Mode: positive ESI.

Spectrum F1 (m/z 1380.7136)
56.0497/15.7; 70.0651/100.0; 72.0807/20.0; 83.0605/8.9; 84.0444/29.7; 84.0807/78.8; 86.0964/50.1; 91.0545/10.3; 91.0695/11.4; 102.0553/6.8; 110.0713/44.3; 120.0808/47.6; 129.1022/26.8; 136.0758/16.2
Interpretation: Low-mass fragments fit 136.0758 C8H10NO+, 129.1022 C6H13N2O+, 120.0808 C8H10N+, 110.0713 C5H8N3+, 102.0553 C4H8NO2+, 91.0545 C7H7+, 86.0964 C5H12N+, 84.0807 C5H10N+, 84.0444 C4H6NO+, 83.0605 C4H7N2+, 72.0807 C4H10N+, 70.0651 C4H8N+, 56.0497 C3H6N+. Commonly read as 136.0758 (tyrosine immonium), 120.0808 (phenylalanine immonium), 110.0713 (histidine immonium), though other structures fit. Eluted at 5.0 min.

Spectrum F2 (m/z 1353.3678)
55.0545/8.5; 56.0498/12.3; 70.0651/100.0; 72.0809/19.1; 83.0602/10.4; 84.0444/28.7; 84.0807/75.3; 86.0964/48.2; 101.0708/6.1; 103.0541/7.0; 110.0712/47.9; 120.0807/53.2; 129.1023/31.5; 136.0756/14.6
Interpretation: Low-mass fragments fit 136.0756 C8H10NO+, 129.1023 C6H13N2O+, 120.0807 C8H10N+, 110.0712 C5H8N3+, 103.0541 C8H7+, 101.0708 C4H9N2O+, 86.0964 C5H12N+, 84.0807 C5H10N+, 84.0444 C4H6NO+, 83.0602 C4H7N2+, 72.0809 C4H10N+, 70.0651 C4H8N+, 56.0498 C3H6N+, 55.0545 C4H7+. Commonly read as 120.0807 (phenylalanine immonium), 110.0712 (histidine immonium), 86.0964 (leucine or isoleucine immonium), though other structures fit. Eluted at 4.9 min.

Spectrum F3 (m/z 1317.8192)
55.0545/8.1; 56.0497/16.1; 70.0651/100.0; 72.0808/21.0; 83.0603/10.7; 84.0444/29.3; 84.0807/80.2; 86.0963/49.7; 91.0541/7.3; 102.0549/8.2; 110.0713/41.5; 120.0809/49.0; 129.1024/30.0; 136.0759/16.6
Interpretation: Ion C68H109N12O14+, likely [2M+H]+ of C34H54N6O7; structure open. Class: Polypeptides. Another ion of the same compound would help confirm this. Confidence 0.81. Eluted at 4.9 min.
Peak assignments: 136.0759 = C8H10NO+; 129.1024 = C6H13N2O+; 120.0809 = C8H10N+; 110.0713 = C5H8N3+; 102.0549 = C4H8NO2+; 91.0541 = C7H7+; 86.0963 = C5H12N+; 84.0807 = C5H10N+; 84.0444 = C4H6NO+; 83.0603 = C4H7N2+; 72.0808 = C4H10N+; 70.0651 = C4H8N+; 56.0497 = C3H6N+; 55.0545 = C4H7+

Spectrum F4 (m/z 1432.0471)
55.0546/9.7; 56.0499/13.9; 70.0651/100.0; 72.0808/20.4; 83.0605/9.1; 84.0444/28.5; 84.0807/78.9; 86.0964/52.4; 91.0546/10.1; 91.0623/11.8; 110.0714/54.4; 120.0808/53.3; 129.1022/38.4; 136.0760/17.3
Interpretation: Low-mass fragments fit 136.0760 C8H10NO+, 129.1022 C6H13N2O+, 120.0808 C8H10N+, 110.0714 C5H8N3+, 91.0546 C7H7+, 86.0964 C5H12N+, 84.0807 C5H10N+, 84.0444 C4H6NO+, 83.0605 C4H7N2+, 72.0808 C4H10N+, 70.0651 C4H8N+, 56.0499 C3H6N+, 55.0546 C4H7+. Commonly read as 136.0760 (tyrosine immonium), 120.0808 (phenylalanine immonium), 110.0714 (histidine immonium), though other structures fit. Eluted at 4.9 min.

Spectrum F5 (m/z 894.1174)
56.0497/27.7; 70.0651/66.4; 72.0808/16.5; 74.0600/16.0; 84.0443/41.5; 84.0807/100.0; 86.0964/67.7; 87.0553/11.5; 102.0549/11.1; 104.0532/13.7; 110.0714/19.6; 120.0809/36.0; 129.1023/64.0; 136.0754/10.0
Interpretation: Low-mass fragments fit 136.0754 C8H10NO+, 129.1023 C6H13N2O+, 120.0809 C8H10N+, 110.0714 C5H8N3+, 102.0549 C4H8NO2+, 87.0553 C3H7N2O+, 86.0964 C5H12N+, 84.0807 C5H10N+, 84.0443 C4H6NO+, 74.0600 C3H8NO+, 72.0808 C4H10N+, 70.0651 C4H8N+, 56.0497 C3H6N+. Commonly read as 120.0809 (phenylalanine immonium), 110.0714 (histidine immonium), 86.0964 (leucine or isoleucine immonium), though other structures fit. Eluted at 4.9 min.

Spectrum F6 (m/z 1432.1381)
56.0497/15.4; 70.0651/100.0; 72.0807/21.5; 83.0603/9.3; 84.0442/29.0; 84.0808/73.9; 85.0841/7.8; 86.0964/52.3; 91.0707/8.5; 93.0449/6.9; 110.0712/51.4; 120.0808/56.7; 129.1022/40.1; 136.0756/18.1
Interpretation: Low-mass fragments fit 136.0756 C8H10NO+, 129.1022 C6H13N2O+, 120.0808 C8H10N+, 110.0712 C5H8N3+, 93.0449 C5H5N2+, 86.0964 C5H12N+, 84.0808 C5H10N+, 84.0442 C4H6NO+, 83.0603 C4H7N2+, 72.0807 C4H10N+, 70.0651 C4H8N+, 56.0497 C3H6N+. Commonly read as 136.0756 (tyrosine immonium), 120.0808 (phenylalanine immonium), 110.0712 (histidine immonium), though other structures fit. Eluted at 4.9 min.

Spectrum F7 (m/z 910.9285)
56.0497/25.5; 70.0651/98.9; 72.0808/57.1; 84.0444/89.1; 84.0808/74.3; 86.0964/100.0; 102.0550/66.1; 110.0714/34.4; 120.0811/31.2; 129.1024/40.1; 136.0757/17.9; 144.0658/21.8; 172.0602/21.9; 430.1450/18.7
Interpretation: Low-mass fragments fit 144.0658 C6H10NO3+, 136.0757 C8H10NO+, 129.1024 C6H13N2O+, 120.0811 C8H10N+, 110.0714 C5H8N3+, 102.0550 C4H8NO2+, 86.0964 C5H12N+, 84.0808 C5H10N+, 84.0444 C4H6NO+, 72.0808 C4H10N+, 70.0651 C4H8N+, 56.0497 C3H6N+. Commonly read as 136.0757 (tyrosine immonium), 120.0811 (phenylalanine immonium), 110.0714 (histidine immonium), though other structures fit. Eluted at 4.9 min.

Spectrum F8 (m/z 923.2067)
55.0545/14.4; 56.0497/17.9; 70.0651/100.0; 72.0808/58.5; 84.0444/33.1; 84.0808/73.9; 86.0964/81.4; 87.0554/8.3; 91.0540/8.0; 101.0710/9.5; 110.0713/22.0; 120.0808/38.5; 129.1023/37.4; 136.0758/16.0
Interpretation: Low-mass fragments fit 136.0758 C8H10NO+, 129.1023 C6H13N2O+, 120.0808 C8H10N+, 110.0713 C5H8N3+, 101.0710 C4H9N2O+, 91.0540 C7H7+, 87.0554 C3H7N2O+, 86.0964 C5H12N+, 84.0808 C5H10N+, 84.0444 C4H6NO+, 72.0808 C4H10N+, 70.0651 C4H8N+, 56.0497 C3H6N+, 55.0545 C4H7+. Commonly read as 136.0758 (tyrosine immonium), 120.0808 (phenylalanine immonium), 110.0713 (histidine immonium), though other structures fit. Eluted at 4.9 min.

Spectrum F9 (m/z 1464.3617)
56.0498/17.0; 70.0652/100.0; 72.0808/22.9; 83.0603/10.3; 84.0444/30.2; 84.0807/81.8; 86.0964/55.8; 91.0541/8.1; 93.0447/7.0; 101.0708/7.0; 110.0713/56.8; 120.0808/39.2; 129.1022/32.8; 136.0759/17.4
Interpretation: Low-mass fragments fit 136.0759 C8H10NO+, 129.1022 C6H13N2O+, 120.0808 C8H10N+, 110.0713 C5H8N3+, 101.0708 C4H9N2O+, 93.0447 C5H5N2+, 91.0541 C7H7+, 86.0964 C5H12N+, 84.0807 C5H10N+, 84.0444 C4H6NO+, 83.0603 C4H7N2+, 72.0808 C4H10N+, 70.0652 C4H8N+, 56.0498 C3H6N+. Commonly read as 136.0759 (tyrosine immonium), 120.0808 (phenylalanine immonium), 110.0713 (histidine immonium), though other structures fit. Eluted at 4.9 min.

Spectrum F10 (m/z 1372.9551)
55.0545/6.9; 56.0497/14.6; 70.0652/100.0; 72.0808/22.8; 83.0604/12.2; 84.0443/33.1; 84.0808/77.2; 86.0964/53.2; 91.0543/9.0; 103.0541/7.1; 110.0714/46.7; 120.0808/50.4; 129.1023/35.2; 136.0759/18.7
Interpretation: Low-mass fragments fit 136.0759 C8H10NO+, 129.1023 C6H13N2O+, 120.0808 C8H10N+, 110.0714 C5H8N3+, 103.0541 C8H7+, 91.0543 C7H7+, 86.0964 C5H12N+, 84.0808 C5H10N+, 84.0443 C4H6NO+, 83.0604 C4H7N2+, 72.0808 C4H10N+, 70.0652 C4H8N+, 56.0497 C3H6N+, 55.0545 C4H7+. Commonly read as 136.0759 (tyrosine immonium), 120.0808 (phenylalanine immonium), 110.0714 (histidine immonium), though other structures fit. Eluted at 4.9 min.

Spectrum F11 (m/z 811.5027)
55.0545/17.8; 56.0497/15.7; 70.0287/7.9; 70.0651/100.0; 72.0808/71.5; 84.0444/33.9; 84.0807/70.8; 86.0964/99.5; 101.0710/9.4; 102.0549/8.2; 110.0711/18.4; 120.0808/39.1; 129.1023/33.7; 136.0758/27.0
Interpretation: Low-mass fragments fit 136.0758 C8H10NO+, 129.1023 C6H13N2O+, 120.0808 C8H10N+, 110.0711 C5H8N3+, 102.0549 C4H8NO2+, 101.0710 C4H9N2O+, 86.0964 C5H12N+, 84.0807 C5H10N+, 84.0444 C4H6NO+, 72.0808 C4H10N+, 70.0651 C4H8N+, 70.0287 C3H4NO+, 56.0497 C3H6N+, 55.0545 C4H7+. Commonly read as 136.0758 (tyrosine immonium), 120.0808 (phenylalanine immonium), 110.0711 (histidine immonium), though other structures fit. Eluted at 4.9 min.

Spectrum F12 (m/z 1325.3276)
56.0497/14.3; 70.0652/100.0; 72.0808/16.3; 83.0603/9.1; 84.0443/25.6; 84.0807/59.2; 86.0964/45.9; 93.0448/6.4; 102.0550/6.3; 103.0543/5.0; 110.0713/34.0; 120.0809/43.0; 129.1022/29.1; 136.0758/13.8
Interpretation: Low-mass fragments fit 136.0758 C8H10NO+, 129.1022 C6H13N2O+, 120.0809 C8H10N+, 110.0713 C5H8N3+, 102.0550 C4H8NO2+, 93.0448 C5H5N2+, 86.0964 C5H12N+, 84.0807 C5H10N+, 84.0443 C4H6NO+, 83.0603 C4H7N2+, 72.0808 C4H10N+, 70.0652 C4H8N+, 56.0497 C3H6N+. Commonly read as 120.0809 (phenylalanine immonium), 110.0713 (histidine immonium), 86.0964 (leucine or isoleucine immonium), though other structures fit. Eluted at 4.9 min.

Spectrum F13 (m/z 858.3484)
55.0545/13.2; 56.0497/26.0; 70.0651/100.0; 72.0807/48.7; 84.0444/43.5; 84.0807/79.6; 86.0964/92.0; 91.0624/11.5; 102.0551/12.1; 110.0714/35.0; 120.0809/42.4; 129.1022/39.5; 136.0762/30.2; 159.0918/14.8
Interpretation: Low-mass fragments fit 159.0918 C10H11N2+, 136.0762 C8H10NO+, 129.1022 C6H13N2O+, 120.0809 C8H10N+, 110.0714 C5H8N3+, 102.0551 C4H8NO2+, 86.0964 C5H12N+, 84.0807 C5H10N+, 84.0444 C4H6NO+, 72.0807 C4H10N+, 70.0651 C4H8N+, 56.0497 C3H6N+, 55.0545 C4H7+. Commonly read as 136.0762 (tyrosine immonium), 120.0809 (phenylalanine immonium), 110.0714 (histidine immonium), though other structures fit. Eluted at 5.0 min.

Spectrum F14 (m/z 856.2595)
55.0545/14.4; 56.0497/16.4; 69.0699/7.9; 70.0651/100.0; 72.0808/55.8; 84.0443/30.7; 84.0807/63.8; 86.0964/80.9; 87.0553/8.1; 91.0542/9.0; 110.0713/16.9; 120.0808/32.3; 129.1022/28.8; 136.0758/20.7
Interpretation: Low-mass fragments fit 136.0758 C8H10NO+, 129.1022 C6H13N2O+, 120.0808 C8H10N+, 110.0713 C5H8N3+, 91.0542 C7H7+, 87.0553 C3H7N2O+, 86.0964 C5H12N+, 84.0807 C5H10N+, 84.0443 C4H6NO+, 72.0808 C4H10N+, 70.0651 C4H8N+, 69.0699 C5H9+, 56.0497 C3H6N+, 55.0545 C4H7+. Commonly read as 136.0758 (tyrosine immonium), 120.0808 (phenylalanine immonium), 110.0713 (histidine immonium), though other structures fit. Eluted at 4.9 min.

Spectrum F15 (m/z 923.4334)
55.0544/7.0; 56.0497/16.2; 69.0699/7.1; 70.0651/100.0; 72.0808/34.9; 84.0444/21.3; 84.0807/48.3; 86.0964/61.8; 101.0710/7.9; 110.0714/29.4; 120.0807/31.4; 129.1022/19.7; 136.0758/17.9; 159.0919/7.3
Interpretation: Low-mass fragments fit 159.0919 C10H11N2+, 136.0758 C8H10NO+, 129.1022 C6H13N2O+, 120.0807 C8H10N+, 110.0714 C5H8N3+, 101.0710 C4H9N2O+, 86.0964 C5H12N+, 84.0807 C5H10N+, 84.0444 C4H6NO+, 72.0808 C4H10N+, 70.0651 C4H8N+, 69.0699 C5H9+, 56.0497 C3H6N+, 55.0544 C4H7+. Commonly read as 136.0758 (tyrosine immonium), 120.0807 (phenylalanine immonium), 110.0714 (histidine immonium), though other structures fit. Eluted at 5.0 min.

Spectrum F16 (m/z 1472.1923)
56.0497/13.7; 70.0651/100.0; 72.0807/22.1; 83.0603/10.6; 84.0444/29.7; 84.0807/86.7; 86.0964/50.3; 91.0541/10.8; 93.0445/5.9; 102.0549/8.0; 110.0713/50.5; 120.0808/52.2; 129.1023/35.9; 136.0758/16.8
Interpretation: Low-mass fragments fit 136.0758 C8H10NO+, 129.1023 C6H13N2O+, 120.0808 C8H10N+, 110.0713 C5H8N3+, 102.0549 C4H8NO2+, 93.0445 C5H5N2+, 91.0541 C7H7+, 86.0964 C5H12N+, 84.0807 C5H10N+, 84.0444 C4H6NO+, 83.0603 C4H7N2+, 72.0807 C4H10N+, 70.0651 C4H8N+, 56.0497 C3H6N+. Commonly read as 136.0758 (tyrosine immonium), 120.0808 (phenylalanine immonium), 110.0713 (histidine immonium), though other structures fit. Eluted at 4.9 min.

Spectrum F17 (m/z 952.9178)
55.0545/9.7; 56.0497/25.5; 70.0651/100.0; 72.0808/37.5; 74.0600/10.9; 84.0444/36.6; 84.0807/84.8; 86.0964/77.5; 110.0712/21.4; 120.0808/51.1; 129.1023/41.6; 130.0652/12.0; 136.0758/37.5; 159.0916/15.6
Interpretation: Low-mass fragments fit 159.0916 C10H11N2+, 136.0758 C8H10NO+, 130.0652 C9H8N+, 129.1023 C6H13N2O+, 120.0808 C8H10N+, 110.0712 C5H8N3+, 86.0964 C5H12N+, 84.0807 C5H10N+, 84.0444 C4H6NO+, 74.0600 C3H8NO+, 72.0808 C4H10N+, 70.0651 C4H8N+, 56.0497 C3H6N+, 55.0545 C4H7+. Commonly read as 159.0916 (tryptophan immonium), 136.0758 (tyrosine immonium), 120.0808 (phenylalanine immonium), though other structures fit. Eluted at 5.0 min.

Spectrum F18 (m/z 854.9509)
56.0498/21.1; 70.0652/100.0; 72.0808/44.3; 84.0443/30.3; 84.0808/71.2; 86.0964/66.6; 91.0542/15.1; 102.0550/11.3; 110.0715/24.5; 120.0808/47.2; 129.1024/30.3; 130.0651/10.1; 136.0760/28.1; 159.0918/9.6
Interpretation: Low-mass fragments fit 159.0918 C10H11N2+, 136.0760 C8H10NO+, 130.0651 C9H8N+, 129.1024 C6H13N2O+, 120.0808 C8H10N+, 110.0715 C5H8N3+, 102.0550 C4H8NO2+, 91.0542 C7H7+, 86.0964 C5H12N+, 84.0808 C5H10N+, 84.0443 C4H6NO+, 72.0808 C4H10N+, 70.0652 C4H8N+, 56.0498 C3H6N+. Commonly read as 136.0760 (tyrosine immonium), 120.0808 (phenylalanine immonium), 110.0715 (histidine immonium), though other structures fit. Eluted at 5.0 min.

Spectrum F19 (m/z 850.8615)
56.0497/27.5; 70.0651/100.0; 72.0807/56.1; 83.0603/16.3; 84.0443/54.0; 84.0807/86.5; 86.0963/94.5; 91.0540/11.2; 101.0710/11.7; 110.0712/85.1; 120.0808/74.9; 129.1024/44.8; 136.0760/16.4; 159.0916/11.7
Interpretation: Low-mass fragments fit 159.0916 C10H11N2+, 136.0760 C8H10NO+, 129.1024 C6H13N2O+, 120.0808 C8H10N+, 110.0712 C5H8N3+, 101.0710 C4H9N2O+, 91.0540 C7H7+, 86.0963 C5H12N+, 84.0807 C5H10N+, 84.0443 C4H6NO+, 83.0603 C4H7N2+, 72.0807 C4H10N+, 70.0651 C4H8N+, 56.0497 C3H6N+. Commonly read as 136.0760 (tyrosine immonium), 120.0808 (phenylalanine immonium), 110.0712 (histidine immonium), though other structures fit. Eluted at 4.8 min.

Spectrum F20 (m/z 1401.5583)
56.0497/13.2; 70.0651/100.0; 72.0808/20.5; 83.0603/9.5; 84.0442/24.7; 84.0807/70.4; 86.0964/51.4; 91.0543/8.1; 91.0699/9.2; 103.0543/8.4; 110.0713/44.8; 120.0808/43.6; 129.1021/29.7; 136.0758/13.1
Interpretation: Low-mass fragments fit 136.0758 C8H10NO+, 129.1021 C6H13N2O+, 120.0808 C8H10N+, 110.0713 C5H8N3+, 103.0543 C8H7+, 91.0543 C7H7+, 86.0964 C5H12N+, 84.0807 C5H10N+, 84.0442 C4H6NO+, 83.0603 C4H7N2+, 72.0808 C4H10N+, 70.0651 C4H8N+, 56.0497 C3H6N+. Commonly read as 120.0808 (phenylalanine immonium), 110.0713 (histidine immonium), 86.0964 (leucine or isoleucine immonium), though other structures fit. Eluted at 4.9 min.

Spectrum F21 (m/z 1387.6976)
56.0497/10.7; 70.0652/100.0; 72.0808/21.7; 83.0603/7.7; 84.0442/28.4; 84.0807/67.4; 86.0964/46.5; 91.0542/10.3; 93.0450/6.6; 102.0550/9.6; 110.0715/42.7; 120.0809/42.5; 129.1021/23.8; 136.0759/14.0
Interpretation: Low-mass fragments fit 136.0759 C8H10NO+, 129.1021 C6H13N2O+, 120.0809 C8H10N+, 110.0715 C5H8N3+, 102.0550 C4H8NO2+, 93.0450 C5H5N2+, 91.0542 C7H7+, 86.0964 C5H12N+, 84.0807 C5H10N+, 84.0442 C4H6NO+, 83.0603 C4H7N2+, 72.0808 C4H10N+, 70.0652 C4H8N+, 56.0497 C3H6N+. Commonly read as 120.0809 (phenylalanine immonium), 110.0715 (histidine immonium), 86.0964 (leucine or isoleucine immonium), though other structures fit. Eluted at 4.9 min.

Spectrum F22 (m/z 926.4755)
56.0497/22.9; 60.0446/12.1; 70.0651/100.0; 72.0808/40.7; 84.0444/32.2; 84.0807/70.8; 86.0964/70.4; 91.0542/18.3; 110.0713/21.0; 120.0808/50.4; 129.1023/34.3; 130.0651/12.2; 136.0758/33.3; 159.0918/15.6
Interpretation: Low-mass fragments fit 159.0918 C10H11N2+, 136.0758 C8H10NO+, 130.0651 C9H8N+, 129.1023 C6H13N2O+, 120.0808 C8H10N+, 110.0713 C5H8N3+, 91.0542 C7H7+, 86.0964 C5H12N+, 84.0807 C5H10N+, 84.0444 C4H6NO+, 72.0808 C4H10N+, 70.0651 C4H8N+, 60.0446 C2H6NO+, 56.0497 C3H6N+. Commonly read as 159.0918 (tryptophan immonium), 136.0758 (tyrosine immonium), 120.0808 (phenylalanine immonium), though other structures fit. Eluted at 5.0 min.

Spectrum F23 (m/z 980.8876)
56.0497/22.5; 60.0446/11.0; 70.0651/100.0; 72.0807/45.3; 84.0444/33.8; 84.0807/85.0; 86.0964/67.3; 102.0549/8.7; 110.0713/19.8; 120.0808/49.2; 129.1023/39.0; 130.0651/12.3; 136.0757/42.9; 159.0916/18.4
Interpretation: Low-mass fragments fit 159.0916 C10H11N2+, 136.0757 C8H10NO+, 130.0651 C9H8N+, 129.1023 C6H13N2O+, 120.0808 C8H10N+, 110.0713 C5H8N3+, 102.0549 C4H8NO2+, 86.0964 C5H12N+, 84.0807 C5H10N+, 84.0444 C4H6NO+, 72.0807 C4H10N+, 70.0651 C4H8N+, 60.0446 C2H6NO+, 56.0497 C3H6N+. Commonly read as 159.0916 (tryptophan immonium), 136.0757 (tyrosine immonium), 120.0808 (phenylalanine immonium), though other structures fit. Eluted at 5.0 min.

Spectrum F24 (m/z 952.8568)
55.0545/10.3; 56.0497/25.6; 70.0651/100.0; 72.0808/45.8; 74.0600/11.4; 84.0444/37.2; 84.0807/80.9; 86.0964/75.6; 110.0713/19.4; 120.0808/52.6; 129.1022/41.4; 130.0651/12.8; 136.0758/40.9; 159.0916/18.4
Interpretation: Low-mass fragments fit 159.0916 C10H11N2+, 136.0758 C8H10NO+, 130.0651 C9H8N+, 129.1022 C6H13N2O+, 120.0808 C8H10N+, 110.0713 C5H8N3+, 86.0964 C5H12N+, 84.0807 C5H10N+, 84.0444 C4H6NO+, 74.0600 C3H8NO+, 72.0808 C4H10N+, 70.0651 C4H8N+, 56.0497 C3H6N+, 55.0545 C4H7+. Commonly read as 159.0916 (tryptophan immonium), 136.0758 (tyrosine immonium), 120.0808 (phenylalanine immonium), though other structures fit. Eluted at 5.0 min.

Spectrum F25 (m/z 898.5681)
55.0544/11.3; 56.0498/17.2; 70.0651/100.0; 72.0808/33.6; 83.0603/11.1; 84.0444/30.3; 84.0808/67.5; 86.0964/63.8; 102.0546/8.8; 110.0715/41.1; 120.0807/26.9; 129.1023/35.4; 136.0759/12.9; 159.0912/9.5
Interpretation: Low-mass fragments fit 159.0912 C10H11N2+, 136.0759 C8H10NO+, 129.1023 C6H13N2O+, 120.0807 C8H10N+, 110.0715 C5H8N3+, 102.0546 C4H8NO2+, 86.0964 C5H12N+, 84.0808 C5H10N+, 84.0444 C4H6NO+, 83.0603 C4H7N2+, 72.0808 C4H10N+, 70.0651 C4H8N+, 56.0498 C3H6N+, 55.0544 C4H7+. Commonly read as 120.0807 (phenylalanine immonium), 110.0715 (histidine immonium), 86.0964 (leucine or isoleucine immonium), though other structures fit. Eluted at 4.9 min.

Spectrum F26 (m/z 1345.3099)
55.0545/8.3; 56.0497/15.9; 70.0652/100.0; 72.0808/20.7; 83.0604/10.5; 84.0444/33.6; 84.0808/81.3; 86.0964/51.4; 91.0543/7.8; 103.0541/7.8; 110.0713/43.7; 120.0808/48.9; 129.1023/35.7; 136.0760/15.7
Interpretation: Low-mass fragments fit 136.0760 C8H10NO+, 129.1023 C6H13N2O+, 120.0808 C8H10N+, 110.0713 C5H8N3+, 103.0541 C8H7+, 91.0543 C7H7+, 86.0964 C5H12N+, 84.0808 C5H10N+, 84.0444 C4H6NO+, 83.0604 C4H7N2+, 72.0808 C4H10N+, 70.0652 C4H8N+, 56.0497 C3H6N+, 55.0545 C4H7+. Commonly read as 136.0760 (tyrosine immonium), 120.0808 (phenylalanine immonium), 110.0713 (histidine immonium), though other structures fit. Eluted at 4.9 min.

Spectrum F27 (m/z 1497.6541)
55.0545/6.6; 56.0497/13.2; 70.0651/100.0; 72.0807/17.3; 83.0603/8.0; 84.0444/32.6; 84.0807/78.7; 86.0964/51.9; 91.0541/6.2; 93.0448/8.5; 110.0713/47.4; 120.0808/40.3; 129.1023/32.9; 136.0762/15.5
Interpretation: Low-mass fragments fit 136.0762 C8H10NO+, 129.1023 C6H13N2O+, 120.0808 C8H10N+, 110.0713 C5H8N3+, 93.0448 C5H5N2+, 91.0541 C7H7+, 86.0964 C5H12N+, 84.0807 C5H10N+, 84.0444 C4H6NO+, 83.0603 C4H7N2+, 72.0807 C4H10N+, 70.0651 C4H8N+, 56.0497 C3H6N+, 55.0545 C4H7+. Commonly read as 136.0762 (tyrosine immonium), 120.0808 (phenylalanine immonium), 110.0713 (histidine immonium), though other structures fit. Eluted at 4.9 min.

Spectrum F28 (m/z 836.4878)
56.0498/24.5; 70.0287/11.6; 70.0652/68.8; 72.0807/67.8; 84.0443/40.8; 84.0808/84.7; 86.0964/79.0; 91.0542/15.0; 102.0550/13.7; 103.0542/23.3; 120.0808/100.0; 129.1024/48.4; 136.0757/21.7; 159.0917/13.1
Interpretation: Low-mass fragments fit 159.0917 C10H11N2+, 136.0757 C8H10NO+, 129.1024 C6H13N2O+, 120.0808 C8H10N+, 103.0542 C8H7+, 102.0550 C4H8NO2+, 91.0542 C7H7+, 86.0964 C5H12N+, 84.0808 C5H10N+, 84.0443 C4H6NO+, 72.0807 C4H10N+, 70.0652 C4H8N+, 70.0287 C3H4NO+, 56.0498 C3H6N+. Commonly read as 136.0757 (tyrosine immonium), 120.0808 (phenylalanine immonium), 86.0964 (leucine or isoleucine immonium), though other structures fit. Eluted at 4.8 min.

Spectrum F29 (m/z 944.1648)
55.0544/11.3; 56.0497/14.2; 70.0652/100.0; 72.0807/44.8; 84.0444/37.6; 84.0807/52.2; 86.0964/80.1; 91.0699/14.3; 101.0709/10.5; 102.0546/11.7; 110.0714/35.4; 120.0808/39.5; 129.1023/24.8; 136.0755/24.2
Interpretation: Low-mass fragments fit 136.0755 C8H10NO+, 129.1023 C6H13N2O+, 120.0808 C8H10N+, 110.0714 C5H8N3+, 102.0546 C4H8NO2+, 101.0709 C4H9N2O+, 86.0964 C5H12N+, 84.0807 C5H10N+, 84.0444 C4H6NO+, 72.0807 C4H10N+, 70.0652 C4H8N+, 56.0497 C3H6N+, 55.0544 C4H7+. Commonly read as 136.0755 (tyrosine immonium), 120.0808 (phenylalanine immonium), 110.0714 (histidine immonium), though other structures fit. Eluted at 5.0 min.

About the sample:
Species: Mus musculus
MS platform: Q Exactive
Study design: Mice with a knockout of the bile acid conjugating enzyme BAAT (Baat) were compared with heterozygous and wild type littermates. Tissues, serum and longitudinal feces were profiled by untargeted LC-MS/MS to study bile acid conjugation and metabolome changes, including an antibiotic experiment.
Extract: 70% methanol
Material: ileum
Project: BAAT knockout mouse metabolome
